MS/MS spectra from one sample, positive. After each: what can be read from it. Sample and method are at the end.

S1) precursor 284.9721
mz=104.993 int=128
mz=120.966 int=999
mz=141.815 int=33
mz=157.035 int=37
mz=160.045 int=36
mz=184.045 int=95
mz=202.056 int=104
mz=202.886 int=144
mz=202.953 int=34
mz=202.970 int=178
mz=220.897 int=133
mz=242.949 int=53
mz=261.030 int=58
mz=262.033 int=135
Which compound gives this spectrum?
Likely inorganic or metal-containing ion. Estimated probability 0.80. CE 27.5.

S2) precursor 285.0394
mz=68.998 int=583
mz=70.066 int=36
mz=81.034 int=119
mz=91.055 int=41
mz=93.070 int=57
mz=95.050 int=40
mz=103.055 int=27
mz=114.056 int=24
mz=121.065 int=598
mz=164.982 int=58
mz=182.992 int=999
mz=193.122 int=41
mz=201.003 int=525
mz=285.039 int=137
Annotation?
Small ions: 81.034 C5H5O+. Formula: undetermined. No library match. CE 27.5.

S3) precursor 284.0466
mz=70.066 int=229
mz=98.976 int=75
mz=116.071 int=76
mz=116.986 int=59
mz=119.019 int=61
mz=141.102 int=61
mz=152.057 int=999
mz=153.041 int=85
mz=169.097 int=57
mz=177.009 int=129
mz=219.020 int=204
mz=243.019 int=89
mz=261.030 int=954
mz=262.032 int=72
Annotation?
Formula: undetermined. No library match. CE 27.5.

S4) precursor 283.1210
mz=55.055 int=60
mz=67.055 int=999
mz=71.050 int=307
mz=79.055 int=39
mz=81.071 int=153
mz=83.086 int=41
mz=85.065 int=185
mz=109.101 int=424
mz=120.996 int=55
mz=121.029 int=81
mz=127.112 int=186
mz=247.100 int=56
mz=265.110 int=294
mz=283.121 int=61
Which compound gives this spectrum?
Precursor loses H2O to 265.110. Small ions: 127.112 C8H15O+, 109.101 C8H13+, 85.065 C5H9O+, 81.071 C6H9+. Formula: undetermined. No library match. CE 27.5.

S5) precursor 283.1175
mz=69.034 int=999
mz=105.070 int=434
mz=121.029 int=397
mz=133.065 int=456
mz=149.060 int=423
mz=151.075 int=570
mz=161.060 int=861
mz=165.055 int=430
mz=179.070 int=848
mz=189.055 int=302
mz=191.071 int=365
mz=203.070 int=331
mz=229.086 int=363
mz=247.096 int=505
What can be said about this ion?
Ion C14H19O6+, likely [M+H]+ of C14H18O6; structure open. Estimated probability 0.80. CE 27.5.
Annotated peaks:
- 69.034 C4H5O+
- 105.070 C8H9+
- 121.029 C7H5O2+
- 133.065 C9H9O+
- 149.060 C9H9O2+
- 151.075 C9H11O2+
- 161.060 C10H9O2+
- 165.055 C9H9O3+
- 179.070 C10H11O3+
- 189.055 C11H9O3+ (C3H10O3 lost)
- 191.071 C11H11O3+ (C3H8O3 lost)
- 203.070 C12H11O3+ (C2H8O3 lost)
- 229.086 C14H13O3+ (3 H2O lost)
- 247.096 C14H15O4+ (2 H2O lost)

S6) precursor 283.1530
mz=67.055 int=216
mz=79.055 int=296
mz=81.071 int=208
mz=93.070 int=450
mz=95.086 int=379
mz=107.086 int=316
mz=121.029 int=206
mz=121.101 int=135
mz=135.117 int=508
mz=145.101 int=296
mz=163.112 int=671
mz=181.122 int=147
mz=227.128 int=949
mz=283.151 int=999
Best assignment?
Precursor loses C6H10O5 to 121.101. Small ions: 163.112 C11H15O+, 145.101 C11H13+, 135.117 C10H15+, 121.101 C9H13+, 107.086 C8H11+, 95.086 C7H11+, 93.070 C7H9+, 81.071 C6H9+, 79.055 C6H7+. Formula: undetermined. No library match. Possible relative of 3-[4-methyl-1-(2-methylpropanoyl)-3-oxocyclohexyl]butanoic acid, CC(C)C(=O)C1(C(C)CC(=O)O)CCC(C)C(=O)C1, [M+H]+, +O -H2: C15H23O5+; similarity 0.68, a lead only. CE 27.5.

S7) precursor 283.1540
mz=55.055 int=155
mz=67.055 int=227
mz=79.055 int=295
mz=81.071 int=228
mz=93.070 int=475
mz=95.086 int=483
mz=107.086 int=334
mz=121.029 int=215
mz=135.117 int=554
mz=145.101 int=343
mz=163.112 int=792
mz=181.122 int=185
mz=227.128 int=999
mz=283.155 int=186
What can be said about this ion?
Ion C15H23O5+, likely [M+H]+ of C15H22O5; structure open. Estimated probability 0.81. CE 27.5.
Annotated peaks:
- 55.055 C4H7+
- 67.055 C5H7+
- 79.055 C6H7+
- 81.071 C6H9+
- 93.070 C7H9+
- 95.086 C7H11+
- 107.086 C8H11+
- 121.029 C7H5O2+
- 135.117 C10H15+
- 145.101 C11H13+
- 163.112 C11H15O+
- 181.122 C11H17O2+
- 227.128 C12H19O4+ (C3H4O lost)
- 283.155 precursor

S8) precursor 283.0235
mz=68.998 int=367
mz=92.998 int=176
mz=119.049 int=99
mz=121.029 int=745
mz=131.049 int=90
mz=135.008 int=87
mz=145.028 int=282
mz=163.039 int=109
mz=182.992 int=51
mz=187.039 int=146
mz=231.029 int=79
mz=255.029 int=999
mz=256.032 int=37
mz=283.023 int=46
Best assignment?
Ion C15H7O6+, likely [M+H]+ of C15H6O6; structure open. Estimated probability 0.77. CE 27.5.
Annotated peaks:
- 68.998 C3HO2+
- 283.023 precursor

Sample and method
Source given for the study: Scutellaria barbata
Instrument: Q Exactive
Study: Reference metabolome of Scutellaria barbata, several tissues, redundant spectra removed
